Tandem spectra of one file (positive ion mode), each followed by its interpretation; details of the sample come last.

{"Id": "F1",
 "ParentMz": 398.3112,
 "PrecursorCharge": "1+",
 "peak_list": [[79.054, 4], [81.070, 100, "C6H9+"], [83.086, 5, "C6H11+"], [85.065, 3], [87.044, 3], [89.060, 31, "C4H9O2+"], [95.086, 3], [97.101, 2], [117.091, 2], [123.117, 80, "C9H15+"], [141.127, 19, "C9H17O+"], [185.154, 6, "C11H21O2+"], [229.180, 36], [317.234, 7], [334.259, 3], [363.180, 3], [398.310, 3, "C19H44NO7+ (precursor)"]]}
Result: Tentative composition C19H44NO7+. RT = 8.6 min

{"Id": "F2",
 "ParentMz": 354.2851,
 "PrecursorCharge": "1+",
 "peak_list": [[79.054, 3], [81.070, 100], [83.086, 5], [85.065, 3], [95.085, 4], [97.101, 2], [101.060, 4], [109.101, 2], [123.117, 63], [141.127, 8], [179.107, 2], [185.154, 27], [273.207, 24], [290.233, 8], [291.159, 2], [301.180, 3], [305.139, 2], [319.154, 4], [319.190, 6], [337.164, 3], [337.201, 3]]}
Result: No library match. No formula scored well. Fragments with one fitting formula: 141.127 C9H17O+, 123.117 C9H15+, 81.070 C6H9+. RT = 8.5 min

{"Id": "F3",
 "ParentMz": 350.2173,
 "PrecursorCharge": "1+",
 "peak_list": [[81.070, 18, "C6H9+"], [93.070, 26, "C7H9+"], [95.085, 26, "C7H11+"], [104.071, 100], [105.070, 15, "C8H9+"], [107.086, 24, "C8H11+"], [109.101, 30, "C8H13+"], [119.085, 26, "C9H11+"], [121.101, 19, "C9H13+"], [129.018, 61, "C5H5O4+"], [131.086, 15, "C10H11+"], [133.101, 20, "C10H13+"], [145.101, 25, "C11H13+"], [147.080, 16, "C10H11O+"], [147.117, 18, "C11H15+"], [157.101, 22, "C12H13+ (C4H19NO7 lost)"], [159.117, 19, "C12H15+ (C4H17NO7 lost)"], [171.117, 16, "C13H15+ (C3H17NO7 lost)"], [173.132, 16, "C13H17+ (C3H15NO7 lost)"], [175.112, 15, "C12H15O+ (C4H17NO6 lost)"], [185.081, 36, "C9H13O4+ (C7H19NO3 lost)"], [193.086, 50], [211.148, 14], [227.143, 15], [269.154, 32], [269.188, 19], [273.148, 16], [287.164, 43], [287.200, 22], [297.149, 27], [297.186, 38], [315.159, 59], [315.196, 66], [332.192, 17], [333.170, 81], [333.207, 53]]}
Result: Ion formula C16H32NO7+; adduct and structure open. A better scan would help confirm this. RT = 8.7 min

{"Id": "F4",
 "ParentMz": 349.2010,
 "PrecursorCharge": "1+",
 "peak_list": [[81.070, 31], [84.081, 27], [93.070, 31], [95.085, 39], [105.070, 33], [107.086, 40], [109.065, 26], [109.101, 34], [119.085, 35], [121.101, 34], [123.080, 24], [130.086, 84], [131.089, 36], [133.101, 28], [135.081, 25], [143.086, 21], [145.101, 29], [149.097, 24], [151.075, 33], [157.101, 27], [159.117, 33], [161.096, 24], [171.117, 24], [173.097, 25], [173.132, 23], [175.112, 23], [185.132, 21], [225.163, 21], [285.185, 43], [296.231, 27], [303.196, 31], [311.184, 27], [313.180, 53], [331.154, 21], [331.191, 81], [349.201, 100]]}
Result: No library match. No formula scored well. Mass differences fit H2O to 331.191, 2 H2O to 313.180, CH2O2 to 303.196, CH2O2 + H2O to 285.185. Fragments with one fitting formula: 173.132 C13H17+, 171.117 C13H15+, 159.117 C12H15+, 157.101 C12H13+, 151.075 C9H11O2+, 149.097 C10H13O+, 145.101 C11H13+, 143.086 C11H11+, 135.081 C9H11O+, 133.101 C10H13+, 130.086 C6H12NO2+, 123.080 C8H11O+, 121.101 C9H13+, 119.085 C9H11+, 109.101 C8H13+, 109.065 C7H9O+, 107.086 C8H11+, 105.070 C8H9+, 95.085 C7H11+, 93.070 C7H9+, 84.081 C5H10N+, 81.070 C6H9+. RT = 8.4 min

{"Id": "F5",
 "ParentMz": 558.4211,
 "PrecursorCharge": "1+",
 "peak_list": [[81.070, 7, "C6H9+"], [84.081, 3], [93.070, 3], [95.086, 3], [97.065, 5, "C6H9O+"], [99.081, 8, "C6H11O+"], [101.096, 5, "C6H13O+"], [105.070, 3], [107.085, 3], [109.065, 3], [109.101, 3], [112.076, 4], [115.076, 19, "C6H11O2+"], [117.091, 100, "C6H13O2+"], [119.086, 4], [121.101, 3], [123.117, 2], [124.039, 6], [131.085, 3], [145.101, 3], [147.117, 6, "C11H15+"], [156.102, 3], [157.123, 3], [159.117, 3], [175.133, 45, "C9H19O3+"], [184.073, 3], [233.175, 18, "C12H25O4+"], [291.217, 4, "C15H31O5+"], [412.285, 3], [448.263, 4], [466.273, 8], [484.283, 2], [486.322, 3], [522.298, 5], [540.309, 44], [541.397, 2]]}
Result: Likely PPG (9), CC(O)COC(C)COC(C)COC(C)COC(C)COC(C)COC(C)COC(C)COC(C)CO or a close isomer (C27H56O10, [M+NH4]+). Likely class: Organooxygen compounds. RT = 8.7 min.
Possible structures for C27H56O10 [M+NH4]+ (probability): 0.37 PPG (9), CC(O)COC(C)COC(C)COC(C)COC(C)COC(C)COC(C)COC(C)COC(C)CO | 0.63 other

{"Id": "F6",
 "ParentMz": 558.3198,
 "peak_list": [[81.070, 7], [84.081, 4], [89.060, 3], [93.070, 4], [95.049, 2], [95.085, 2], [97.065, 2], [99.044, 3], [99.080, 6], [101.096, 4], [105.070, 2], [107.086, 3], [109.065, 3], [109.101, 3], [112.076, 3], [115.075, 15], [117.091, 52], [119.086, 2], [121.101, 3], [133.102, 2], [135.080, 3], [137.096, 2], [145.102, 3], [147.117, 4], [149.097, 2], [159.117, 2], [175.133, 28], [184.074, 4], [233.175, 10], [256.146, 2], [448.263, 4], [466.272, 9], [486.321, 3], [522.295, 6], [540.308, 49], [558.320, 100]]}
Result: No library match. Ranked ion formulas (unconfirmed): C33H45NNaO5+ (96% of fragment height). Mass differences fit H2O to 540.308. Fragments with one fitting formula: 147.117 C11H15+, 135.080 C9H11O+, 121.101 C9H13+, 117.091 C6H13O2+, 115.075 C6H11O2+, 109.101 C8H13+, 109.065 C7H9O+, 107.086 C8H11+, 101.096 C6H13O+, 99.080 C6H11O+, 99.044 C5H7O2+, 93.070 C7H9+, 89.060 C4H9O2+, 84.081 C5H10N+, 81.070 C6H9+. RT = 8.7 min

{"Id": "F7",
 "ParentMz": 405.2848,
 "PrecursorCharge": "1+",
 "peak_list": [[79.054, 8, "C6H7+"], [81.070, 17, "C6H9+"], [83.086, 5, "C6H11+"], [85.101, 16, "C6H13+"], [91.054, 5, "C7H7+"], [93.070, 13, "C7H9+"], [95.049, 9, "C6H7O+"], [95.086, 26, "C7H11+"], [97.101, 6, "C7H13+"], [99.080, 6, "C6H11O+"], [105.070, 7, "C8H9+"], [107.086, 10, "C8H11+"], [109.101, 8, "C8H13+"], [113.096, 17, "C7H13O+"], [119.086, 8, "C9H11+"], [121.101, 20, "C9H13+"], [125.096, 6, "C8H13O+"], [131.086, 6, "C10H11+"], [133.101, 8, "C10H13+"], [139.112, 16, "C9H15O+"], [147.117, 14, "C11H15+"], [149.096, 8, "C10H13O+"], [151.112, 9, "C10H15O+"], [155.107, 6, "C9H15O2+"], [165.128, 28, "C11H17O+"], [183.138, 9, "C11H19O2+"], [185.117, 7, "C10H17O3+"], [193.123, 7, "C12H17O2+"], [241.143, 9], [259.154, 10, "C13H23O5+ (C8H18O2 lost)"], [259.206, 7, "C18H27O+ (C3H14O6 lost)"], [277.216, 100, "C18H29O2+ (C3H12O5 lost)"], [295.227, 25, "C18H31O3+ (C3H10O4 lost)"], [351.254, 14, "C21H35O4+ (3 H2O lost)"], [369.264, 22, "C21H37O5+ (2 H2O lost)"], [387.274, 11, "C21H39O6+ (H2O lost)"]]}
Result: A weak lead: MG 18:1;O3, C21H40O7, [M+H]+. RT = 8.5 min

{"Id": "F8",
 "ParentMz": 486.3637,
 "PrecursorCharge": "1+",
 "peak_list": [[79.054, 4, "C6H7+"], [81.070, 100, "C6H9+"], [83.086, 5, "C6H11+"], [85.065, 5, "C5H9O+"], [87.044, 6, "C4H7O2+"], [89.060, 30, "C4H9O2+"], [93.070, 3], [95.049, 4], [95.085, 4, "C7H11+"], [97.101, 2], [101.060, 3], [105.070, 2], [107.086, 3], [109.065, 2], [109.101, 3], [117.091, 10, "C6H13O2+"], [121.065, 2], [121.101, 4], [123.081, 2], [123.117, 63, "C9H15+"], [131.070, 2], [133.086, 8, "C6H13O3+"], [133.101, 3], [135.080, 2], [141.127, 13, "C9H17O+"], [159.117, 3], [161.117, 3], [177.113, 3], [185.154, 8, "C11H21O2+"], [229.180, 20, "C13H25O3+"], [273.206, 4], [405.284, 6, "C21H41O7+ (C2H11NO2 lost)"]]}
Result: Ion C23H52NO9+, likely [M+NH4]+ of C23H48O9; structure open. RT = 8.7 min

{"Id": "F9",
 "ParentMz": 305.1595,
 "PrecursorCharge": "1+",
 "peak_list": [[107.086, 2], [111.008, 5, "C5H3O3+ (C9H22O4 lost)"], [129.018, 100, "C5H5O4+ (C9H20O3 lost)"], [139.003, 17], [147.029, 5, "C5H7O5+ (C9H18O2 lost)"], [157.013, 28, "C6H5O5+ (C8H20O2 lost)"], [185.081, 34, "C9H13O4+ (C5H12O3 lost)"], [287.165, 3]]}
Result: Tentatively 1,3-Dibutyl citrate, CCCCOC(=O)CC(O)(CC(=O)OCCCC)C(=O)O or a related isomer (C14H24O7, [M+H]+). Likely class: Carboxylic acids and derivatives. RT = 8.8 min

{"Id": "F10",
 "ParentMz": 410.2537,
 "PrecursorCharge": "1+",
 "peak_list": [[81.070, 12, "C6H9+"], [89.060, 9], [93.070, 11, "C7H9+"], [95.086, 8, "C7H11+"], [97.065, 9, "C6H9O+"], [105.070, 11, "C8H9+"], [107.086, 15, "C8H11+"], [115.075, 17, "C6H11O2+"], [119.086, 12, "C9H11+"], [121.101, 11, "C9H13+"], [133.101, 8, "C10H13+"], [135.080, 9, "C9H11O+"], [145.102, 10, "C11H13+"], [149.023, 18, "C8H5O3+"], [149.096, 9, "C10H13O+"], [157.101, 9, "C12H13+"], [159.117, 10, "C12H15+"], [171.117, 9, "C13H15+"], [229.123, 8], [279.087, 100], [283.170, 8, "C19H23O2+ (C3H13NO4 lost)"], [297.185, 10, "C20H25O2+ (C2H11NO4 lost)"], [300.290, 9], [301.179, 8, "C19H25O3+ (C3H11NO3 lost)"], [311.201, 11, "C21H27O2+ (CH9NO4 lost)"], [329.178, 12], [329.210, 12], [333.169, 12, "C19H25O5+ (C3H11NO lost)"], [347.185, 19, "C20H27O5+ (C2H9NO lost)"], [347.223, 10], [357.206, 16, "C22H29O4+ (2 H2O + NH3 lost)"], [361.166, 8], [375.177, 22], [375.220, 18], [393.189, 10], [393.236, 12]]}
Result: Tentative composition C22H36NO6+. RT = 8.7 min

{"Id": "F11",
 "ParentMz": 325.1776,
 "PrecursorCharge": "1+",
 "peak_list": [[79.054, 9, "C6H7+"], [81.070, 27, "C6H9+"], [83.049, 9, "C5H7O+"], [91.054, 9, "C7H7+"], [93.070, 11, "C7H9+"], [95.086, 22, "C7H11+"], [99.080, 8, "C6H11O+"], [101.060, 33, "C5H9O2+"], [105.070, 13, "C8H9+"], [107.086, 8, "C8H11+"], [109.101, 20, "C8H13+"], [111.044, 26, "C6H7O2+"], [113.060, 7, "C6H9O2+"], [113.096, 15, "C7H13O+"], [119.086, 26, "C9H11+"], [121.101, 9, "C9H13+"], [123.080, 8, "C8H11O+"], [129.055, 24, "C6H9O3+ (C8H21O3P lost)"], [133.101, 18, "C10H13+ (C4H17O6P lost)"], [137.096, 13, "C9H13O+ (C5H17O5P lost)"], [141.091, 12, "C8H13O2+ (C6H17O4P lost)"], [147.065, 9], [147.080, 10, "C10H11O+ (C4H19O5P lost)"], [147.117, 8, "C11H15+ (C3H15O6P lost)"], [151.075, 9, "C9H11O2+ (C5H19O4P lost)"], [159.117, 8, "C12H15+ (C2H15O6P lost)"], [161.133, 21, "C12H17+ (C2H13O6P lost)"], [165.091, 8, "C10H13O2+ (C4H17O4P lost)"], [175.148, 44, "C13H19+ (CH11O6P lost)"], [177.127, 12, "C12H17O+ (C2H13O5P lost)"], [185.133, 13], [193.159, 21, "C13H21O+ (CH9O5P lost)"], [203.143, 34], [221.154, 100, "C14H21O2+ (H9O4P lost)"], [239.164, 44, "C14H23O3+ (H7O3P lost)"], [257.131, 11, "C13H22O3P+ (CH8O3 lost)"]]}
Result: Tentative composition C14H30O6P+. Another ion of the same compound would help confirm this. RT = 8.4 min

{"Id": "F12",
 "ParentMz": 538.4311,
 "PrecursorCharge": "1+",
 "peak_list": [[84.081, 3, "C5H10N+"], [86.096, 4, "C5H12N+"], [89.060, 3], [114.091, 5, "C6H12NO+"], [176.128, 3, "C8H18NO3+"], [190.144, 4, "C9H20NO3+"], [212.237, 3, "C14H30N+"], [238.253, 4, "C16H32N+"], [240.269, 3, "C16H34N+"], [256.263, 2], [344.316, 63, "C20H42NO3+ (C8H18O5 lost)"], [432.368, 29, "C24H50NO5+ (C4H10O3 lost)"], [538.431, 100, "C28H60NO8+ (precursor)"]]}
Result: Ion C28H60NO8+, likely [M+H]+ of C28H59NO8; structure open. RT = 8.8 min.
Possible structures for C28H59NO8 [M+H]+ (probability): 0.17 CCCCCCCCCCCCN(CCOCCOCCOCCO)CCOCCOCCOCCO | 0.15 CCCCCCCCCCCCN(CCOCCOCCO)CCOCCOCCOCCOCCO (in silico) | 0.68 other

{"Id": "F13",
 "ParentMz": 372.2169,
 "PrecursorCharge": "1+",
 "peak_list": [[81.070, 5, "C6H9+"], [93.070, 3, "C7H9+"], [95.049, 3, "C6H7O+"], [95.086, 6, "C7H11+"], [103.075, 7, "C5H11O2+"], [105.070, 3, "C8H9+"], [107.086, 4, "C8H11+"], [109.065, 4, "C7H9O+"], [109.101, 4, "C8H13+"], [119.086, 5, "C9H11+"], [121.102, 4, "C9H13+"], [133.101, 4, "C10H13+"], [135.081, 5, "C9H11O+"], [145.101, 4, "C11H13+"], [147.117, 4, "C11H15+"], [149.096, 4, "C10H13O+"], [159.117, 3, "C12H15+"], [161.097, 3, "C11H13O+"], [163.112, 3, "C11H15O+"], [179.107, 3, "C11H15O2+ (C11H15NO2 lost)"], [209.118, 3, "C12H17O3+ (C10H13NO lost)"], [215.067, 5], [259.169, 3, "C17H23O2+ (C5H7NO2 lost)"], [273.185, 5, "C18H25O2+ (C4H5NO2 lost)"], [287.165, 3, "C18H23O3+ (C4H7NO lost)"], [291.195, 5, "C18H27O3+ (C4H3NO lost)"], [301.181, 9, "C19H25O3+ (C3H5NO lost)"], [308.203, 3], [309.207, 3], [319.191, 9, "C19H27O4+ (C3H3N lost)"], [323.150, 5], [326.212, 6, "C21H28NO2+ (CH2O2 lost)"], [336.196, 9, "C22H26NO2+ (2 H2O lost)"], [337.201, 9], [354.208, 20], [372.218, 100, "C22H30NO4+ (precursor)"]]}
Result: Ion formula C22H30NO4+; adduct and structure open. RT = 8.4 min

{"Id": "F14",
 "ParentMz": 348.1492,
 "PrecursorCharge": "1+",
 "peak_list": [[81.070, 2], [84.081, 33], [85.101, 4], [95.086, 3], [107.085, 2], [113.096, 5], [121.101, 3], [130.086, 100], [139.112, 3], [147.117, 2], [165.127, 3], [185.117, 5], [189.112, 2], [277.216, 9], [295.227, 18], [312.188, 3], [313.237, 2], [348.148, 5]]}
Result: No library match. No formula scored well. Fragments with one fitting formula: 130.086 C6H12NO2+, 113.096 C7H13O+, 84.081 C5H10N+. RT = 8.4 min

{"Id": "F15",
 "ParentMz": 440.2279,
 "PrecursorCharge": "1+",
 "peak_list": [[81.070, 8, "C6H9+"], [83.049, 6, "C5H7O+"], [83.086, 6, "C6H11+"], [89.060, 8, "C4H9O2+"], [93.070, 8, "C7H9+"], [95.049, 7, "C6H7O+"], [95.086, 12, "C7H11+"], [97.065, 11, "C6H9O+"], [101.060, 11, "C5H9O2+"], [105.070, 7, "C8H9+"], [107.086, 9, "C8H11+"], [109.065, 6, "C7H9O+"], [109.101, 10, "C8H13+"], [112.112, 6], [115.075, 100, "C6H11O2+"], [119.086, 6, "C9H11+"], [121.101, 8, "C9H13+"], [123.117, 6, "C9H15+"], [133.086, 6, "C6H13O3+"], [133.101, 8, "C10H13+"], [135.081, 7, "C9H11O+"], [145.101, 9, "C11H13+"], [147.081, 6, "C10H11O+"], [149.023, 7, "C8H5O3+"], [157.101, 7, "C12H13+"], [159.117, 7, "C12H15+"], [161.096, 6, "C11H13O+"], [175.112, 7, "C12H15O+"], [327.159, 6, "C20H23O4+ (C2H11NO4 lost)"], [359.185, 8, "C21H27O5+ (CH7NO3 lost)"], [359.222, 7], [377.196, 8, "C21H29O6+ (CH5NO2 lost)"], [387.219, 12], [405.183, 11], [405.235, 10], [423.194, 8]]}
Result: Ion C22H34NO8+, likely [M+NH4]+ of C22H30O8; structure open. A better scan would help confirm this. RT = 8.5 min

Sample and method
Source given for the study: environmental samples
Mass spectrometer: Q Exactive
Study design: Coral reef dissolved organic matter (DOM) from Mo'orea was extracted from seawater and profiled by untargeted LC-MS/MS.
Setting: coral reef, Mo'orea
Method: Q Exactive LC-MS/MS, PPL extract
Material: seawater DOM (PPL extract)
Title: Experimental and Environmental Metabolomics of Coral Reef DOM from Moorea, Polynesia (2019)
